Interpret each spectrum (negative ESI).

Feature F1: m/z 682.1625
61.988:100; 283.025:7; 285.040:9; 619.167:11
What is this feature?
Ranked ion formulas (unconfirmed): C22H37NO21P-, score 0.10. Collision energy 27.5.

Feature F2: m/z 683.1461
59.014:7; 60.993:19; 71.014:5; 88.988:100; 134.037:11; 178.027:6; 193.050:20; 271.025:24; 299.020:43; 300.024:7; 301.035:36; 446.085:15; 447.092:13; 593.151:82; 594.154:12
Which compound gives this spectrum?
Ion C29H31O19-, likely [M+HCOO]- of C28H30O17; structure open. Estimated probability 0.82. Collision energy 27.5.
Fragment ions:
  m/z 193.050 C10H9O4-
  m/z 134.037 C8H6O2-•
  m/z 88.988 C2HO4-
  m/z 71.014 C3H3O2-
  m/z 60.993 CHO3-
  m/z 59.014 C2H3O2-

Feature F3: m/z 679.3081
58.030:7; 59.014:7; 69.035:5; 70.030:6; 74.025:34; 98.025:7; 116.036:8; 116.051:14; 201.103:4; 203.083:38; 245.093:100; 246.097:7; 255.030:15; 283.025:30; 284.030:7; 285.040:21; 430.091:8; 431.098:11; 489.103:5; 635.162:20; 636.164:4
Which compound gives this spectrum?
By mass alone: 116.051 C8H6N-, 116.036 C4H6NO3-, 98.025 C4H4NO2-, 74.025 C2H4NO2-, 70.030 C3H4NO-, 69.035 C4H5O-, 59.014 C2H3O2-, 58.030 C2H4NO-. Commonly read as 74.025 (glycinate), though other structures fit. Collision energy 27.5.

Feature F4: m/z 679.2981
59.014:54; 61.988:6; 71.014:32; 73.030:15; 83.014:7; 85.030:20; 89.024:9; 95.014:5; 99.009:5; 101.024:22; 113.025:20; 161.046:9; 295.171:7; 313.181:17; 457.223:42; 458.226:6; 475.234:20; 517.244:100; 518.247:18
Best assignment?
Best ion formula, uncertain: C34H47O14-. Estimated probability 0.88. Collision energy 27.5.
Fragment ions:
  m/z 517.244 C28H37O9-
  m/z 475.234 C26H35O8-
  m/z 457.223 C26H33O7-
  m/z 313.181 C20H25O3-
  m/z 295.171 C20H23O2-
  m/z 161.046 C6H9O5-
  m/z 113.025 C5H5O3-
  m/z 101.024 C4H5O3-
  m/z 99.009 C4H3O3-
  m/z 95.014 C5H3O2-
  m/z 89.024 C3H5O3-
  m/z 85.030 C4H5O2-
  m/z 83.014 C4H3O2-
  m/z 73.030 C3H5O2-
  m/z 71.014 C3H3O2-
  m/z 59.014 C2H3O2-

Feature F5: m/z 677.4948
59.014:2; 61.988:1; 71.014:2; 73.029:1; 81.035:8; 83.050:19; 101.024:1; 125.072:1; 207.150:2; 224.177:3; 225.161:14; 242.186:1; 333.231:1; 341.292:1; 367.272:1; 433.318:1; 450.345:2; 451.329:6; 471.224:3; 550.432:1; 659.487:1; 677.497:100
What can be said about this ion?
Best ion formula, uncertain: C36H65N6O6-. Estimated probability 0.81. Collision energy 27.5.
Fragment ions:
  m/z 677.497 C36H65N6O6- precursor
  m/z 659.487 C36H63N6O5-
  m/z 451.329 C24H43N4O4-
  m/z 450.345 C24H44N5O3-
  m/z 433.318 C24H41N4O3-
  m/z 367.272 C19H35N4O3-
  m/z 333.231 C18H29N4O2-
  m/z 225.161 C12H21N2O2-
  m/z 224.177 C12H22N3O-
  m/z 125.072 C6H9N2O-
  m/z 101.024 C4H5O3-
  m/z 83.050 C5H7O-
  m/z 81.035 C5H5O-
  m/z 73.029 C3H5O2-
  m/z 71.014 C3H3O2-
  m/z 59.014 C2H3O2-

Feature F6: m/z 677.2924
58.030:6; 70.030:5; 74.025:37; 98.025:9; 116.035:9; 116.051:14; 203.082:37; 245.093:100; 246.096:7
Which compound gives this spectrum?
By mass alone: 116.051 C8H6N-, 116.035 C4H6NO3-, 98.025 C4H4NO2-, 74.025 C2H4NO2-, 58.030 C2H4NO-. Commonly read as 74.025 (glycinate), though other structures fit. Collision energy 27.5.

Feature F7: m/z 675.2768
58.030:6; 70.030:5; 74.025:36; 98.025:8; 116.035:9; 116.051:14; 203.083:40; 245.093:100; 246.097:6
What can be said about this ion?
Best ion formula, uncertain: C33H43N2O13-. Estimated probability 0.63. Collision energy 27.5.
Fragment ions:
  m/z 245.093 C13H13N2O3-
  m/z 203.083 C11H11N2O2-
  m/z 116.051 C8H6N-
  m/z 116.035 C4H6NO3-
  m/z 98.025 C4H4NO2-
  m/z 74.025 C2H4NO2-
  m/z 70.030 C3H4NO-
  m/z 58.030 C2H4NO-

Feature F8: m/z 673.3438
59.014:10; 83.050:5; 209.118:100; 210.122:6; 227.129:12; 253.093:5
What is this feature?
Likely the lipid MGDG 24:4;O4 (C33H54O14, [M-H]-). Estimated probability 0.75. Collision energy 27.5.
Fragment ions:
  m/z 253.093 C9H17O8-
  m/z 227.129 C12H19O4-
  m/z 209.118 C12H17O3-
  m/z 83.050 C5H7O-
  m/z 59.014 C2H3O2-

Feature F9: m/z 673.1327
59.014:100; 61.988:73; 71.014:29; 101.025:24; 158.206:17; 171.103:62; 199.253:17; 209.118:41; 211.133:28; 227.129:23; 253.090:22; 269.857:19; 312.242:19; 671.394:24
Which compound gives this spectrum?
By mass alone: 101.025 C4H5O3-, 71.014 C3H3O2-, 59.014 C2H3O2-. Collision energy 27.5.

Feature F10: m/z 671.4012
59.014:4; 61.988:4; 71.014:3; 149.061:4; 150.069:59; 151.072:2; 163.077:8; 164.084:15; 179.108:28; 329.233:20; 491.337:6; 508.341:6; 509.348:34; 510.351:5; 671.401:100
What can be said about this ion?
Ion C35H59O12-, likely [M-H]- of C35H60O12; structure open. Estimated probability 0.87. Collision energy 27.5.
Fragment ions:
  m/z 671.401 C35H59O12- precursor
  m/z 509.348 C29H49O7-
  m/z 508.341 C29H48O7-•
  m/z 329.233 C18H33O5-
  m/z 179.108 C11H15O2-
  m/z 164.084 C10H12O2-•
  m/z 163.077 C10H11O2-
  m/z 150.069 C9H10O2-•
  m/z 149.061 C9H9O2-
  m/z 71.014 C3H3O2-
  m/z 59.014 C2H3O2-

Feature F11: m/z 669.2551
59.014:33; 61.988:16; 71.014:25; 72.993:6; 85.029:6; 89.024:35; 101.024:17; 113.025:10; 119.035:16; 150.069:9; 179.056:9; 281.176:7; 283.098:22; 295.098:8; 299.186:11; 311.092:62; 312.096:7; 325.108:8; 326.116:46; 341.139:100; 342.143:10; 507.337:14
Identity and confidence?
By mass alone: 113.025 C5H5O3-, 101.024 C4H5O3-, 89.024 C3H5O3-, 85.029 C4H5O2-, 72.993 C2HO3-, 71.014 C3H3O2-, 59.014 C2H3O2-. Commonly read as 89.024 (lactate), though other structures fit. Collision energy 27.5.

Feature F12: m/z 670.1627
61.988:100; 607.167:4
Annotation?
Ranked ion formulas (unconfirmed): C21H37NO21P-, score 0.14. Collision energy 27.5.

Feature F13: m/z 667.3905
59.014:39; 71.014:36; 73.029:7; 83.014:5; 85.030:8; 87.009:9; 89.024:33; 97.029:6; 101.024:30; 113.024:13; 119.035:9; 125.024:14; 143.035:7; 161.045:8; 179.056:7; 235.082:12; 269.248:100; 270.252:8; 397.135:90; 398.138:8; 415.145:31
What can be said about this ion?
Ion formula C32H59O14-; adduct and structure open. Estimated probability 1.00. Collision energy 27.5.
Fragment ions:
  m/z 415.145 C15H27O13-
  m/z 397.135 C15H25O12-
  m/z 235.082 C9H15O7-
  m/z 179.056 C6H11O6-
  m/z 161.045 C6H9O5-
  m/z 143.035 C6H7O4-
  m/z 125.024 C6H5O3-
  m/z 119.035 C4H7O4-
  m/z 113.024 C5H5O3-
  m/z 101.024 C4H5O3-
  m/z 97.029 C5H5O2-
  m/z 89.024 C3H5O3-
  m/z 87.009 C3H3O3-
  m/z 85.030 C4H5O2-
  m/z 83.014 C4H3O2-
  m/z 73.029 C3H5O2-
  m/z 71.014 C3H3O2-
  m/z 59.014 C2H3O2-

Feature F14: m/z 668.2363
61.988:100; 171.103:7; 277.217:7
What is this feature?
Ranked ion formulas (unconfirmed): C34H38NO13-, score 0.52. Assuming C34H38NO13-: fragment formulas: 277.217 C18H29O2-, 171.103 C9H15O3-. Collision energy 27.5.

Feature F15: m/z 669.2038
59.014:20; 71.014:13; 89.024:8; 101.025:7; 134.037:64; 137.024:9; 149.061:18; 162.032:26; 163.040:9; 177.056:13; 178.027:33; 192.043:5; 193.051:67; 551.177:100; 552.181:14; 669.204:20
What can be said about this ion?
Ion C30H37O17-, likely [M-H]- of C30H38O17; structure open. Estimated probability 0.80. Collision energy 27.5.
Fragment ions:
  m/z 669.204 C30H37O17- precursor
  m/z 551.177 C26H31O13-
  m/z 193.051 C10H9O4-
  m/z 178.027 C9H6O4-•
  m/z 177.056 C10H9O3-
  m/z 163.040 C9H7O3-
  m/z 162.032 C9H6O3-•
  m/z 149.061 C9H9O2-
  m/z 137.024 C7H5O3-
  m/z 134.037 C8H6O2-•
  m/z 101.025 C4H5O3-
  m/z 89.024 C3H5O3-
  m/z 71.014 C3H3O2-
  m/z 59.014 C2H3O2-

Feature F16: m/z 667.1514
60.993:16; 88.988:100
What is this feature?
Best ion formula, uncertain: C29H31O18-. Estimated probability 0.51. Collision energy 27.5.
Fragment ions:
  m/z 88.988 C2HO4-
  m/z 60.993 CHO3-

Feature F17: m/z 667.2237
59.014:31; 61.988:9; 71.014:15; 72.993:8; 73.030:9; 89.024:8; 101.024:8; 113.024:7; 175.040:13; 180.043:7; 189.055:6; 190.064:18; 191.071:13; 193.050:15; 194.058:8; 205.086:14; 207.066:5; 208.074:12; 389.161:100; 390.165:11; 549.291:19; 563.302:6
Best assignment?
Ion C31H39O16-, likely [M-H]- of C31H40O16; structure open. Estimated probability 0.84. Collision energy 27.5.
Fragment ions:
  m/z 389.161 C21H25O7-
  m/z 208.074 C11H12O4-•
  m/z 207.066 C11H11O4-
  m/z 193.050 C10H9O4-
  m/z 191.071 C11H11O3-
  m/z 190.064 C11H10O3-•
  m/z 189.055 C11H9O3-
  m/z 175.040 C10H7O3-
  m/z 113.024 C5H5O3-
  m/z 101.024 C4H5O3-
  m/z 89.024 C3H5O3-
  m/z 73.030 C3H5O2-
  m/z 72.993 C2HO3-
  m/z 71.014 C3H3O2-
  m/z 59.014 C2H3O2-

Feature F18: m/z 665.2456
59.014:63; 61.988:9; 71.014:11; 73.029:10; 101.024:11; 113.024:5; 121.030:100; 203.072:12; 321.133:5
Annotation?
Ion C32H41O15-, likely [M-H]- of C32H42O15; structure open. Estimated probability 0.71. Collision energy 27.5.
Fragment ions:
  m/z 203.072 C12H11O3-
  m/z 121.030 C7H5O2-
  m/z 113.024 C5H5O3-
  m/z 101.024 C4H5O3-
  m/z 73.029 C3H5O2-
  m/z 71.014 C3H3O2-
  m/z 59.014 C2H3O2-

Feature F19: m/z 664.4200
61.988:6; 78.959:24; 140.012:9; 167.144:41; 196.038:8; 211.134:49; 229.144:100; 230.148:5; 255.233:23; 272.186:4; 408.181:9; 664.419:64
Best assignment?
Best ion formula, uncertain: C33H63NO10P-. Estimated probability 0.59. Collision energy 27.5.
Fragment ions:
  m/z 664.419 C33H63NO10P- precursor
  m/z 408.181 C17H31NO8P-
  m/z 255.233 C16H31O2-
  m/z 211.134 C12H19O3-
  m/z 196.038 C5H11NO5P-
  m/z 167.144 C11H19O-
  m/z 140.012 C2H7NO4P-
  m/z 78.959 O3P-

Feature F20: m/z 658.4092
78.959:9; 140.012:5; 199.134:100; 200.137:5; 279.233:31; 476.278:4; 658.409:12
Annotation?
Ion C34H61NO9P-, likely [M-H]- of C34H62NO9P; structure open. Estimated probability 0.92. Collision energy 27.5.
Fragment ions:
  m/z 658.409 C34H61NO9P- precursor
  m/z 279.233 C18H31O2-
  m/z 199.134 C11H19O3-
  m/z 140.012 C2H7NO4P-
  m/z 78.959 O3P-

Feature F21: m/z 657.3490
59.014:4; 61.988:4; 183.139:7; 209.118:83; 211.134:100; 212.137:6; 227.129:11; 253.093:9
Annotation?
Ion C33H53O13-, likely [M-H]- of C33H54O13; structure open. Estimated probability 0.73. Collision energy 27.5.
Fragment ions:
  m/z 227.129 C12H19O4-
  m/z 211.134 C12H19O3-
  m/z 209.118 C12H17O3-
  m/z 183.139 C11H19O2-
  m/z 59.014 C2H3O2-

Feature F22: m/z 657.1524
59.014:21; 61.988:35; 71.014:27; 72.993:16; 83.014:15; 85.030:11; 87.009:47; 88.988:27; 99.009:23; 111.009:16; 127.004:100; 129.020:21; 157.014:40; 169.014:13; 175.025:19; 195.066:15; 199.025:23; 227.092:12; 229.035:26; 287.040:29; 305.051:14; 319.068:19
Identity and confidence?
By mass alone: 127.004 C5H3O4-, 111.009 C5H3O3-, 99.009 C4H3O3-, 87.009 C3H3O3-, 85.030 C4H5O2-, 83.014 C4H3O2-, 72.993 C2HO3-, 71.014 C3H3O2-, 59.014 C2H3O2-. Collision energy 27.5.

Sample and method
Species named by the depositors: Euonymus alatus
Mass spectrometer: Q Exactive
Project: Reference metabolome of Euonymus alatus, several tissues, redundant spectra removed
